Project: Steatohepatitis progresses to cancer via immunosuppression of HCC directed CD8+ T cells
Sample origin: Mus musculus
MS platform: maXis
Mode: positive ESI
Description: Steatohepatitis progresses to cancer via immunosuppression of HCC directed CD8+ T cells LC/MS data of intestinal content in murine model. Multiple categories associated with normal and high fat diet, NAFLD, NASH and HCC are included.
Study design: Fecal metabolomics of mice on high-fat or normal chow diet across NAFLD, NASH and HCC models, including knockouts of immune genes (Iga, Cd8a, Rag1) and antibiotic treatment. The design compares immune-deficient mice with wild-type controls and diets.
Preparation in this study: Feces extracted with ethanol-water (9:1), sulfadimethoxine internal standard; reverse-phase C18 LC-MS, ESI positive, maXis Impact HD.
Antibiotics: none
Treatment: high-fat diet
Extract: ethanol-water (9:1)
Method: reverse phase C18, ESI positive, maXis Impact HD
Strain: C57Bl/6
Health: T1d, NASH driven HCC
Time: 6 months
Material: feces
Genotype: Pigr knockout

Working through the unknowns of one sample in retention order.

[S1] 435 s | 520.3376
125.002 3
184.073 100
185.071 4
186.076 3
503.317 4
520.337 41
Likely formula C26H50NO7P ([M+H]+, ion C26H51NO7P+). Class: Glycerophospholipids.
Fragment ions: 184.073 C5H15NO4P+; 520.337 C26H51NO7P+ (precursor)

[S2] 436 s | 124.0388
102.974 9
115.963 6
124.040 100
Tentative composition C6H6NO2+. A better scan would help confirm this.

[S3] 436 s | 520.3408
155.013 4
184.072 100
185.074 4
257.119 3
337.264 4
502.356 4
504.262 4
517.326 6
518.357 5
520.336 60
Tentatively the lipid LPC 18:2 (C26H50NO7P, [M+H]+).
Fragment ions: 184.072 C5H15NO4P+; 520.336 C26H51NO7P+ (precursor)
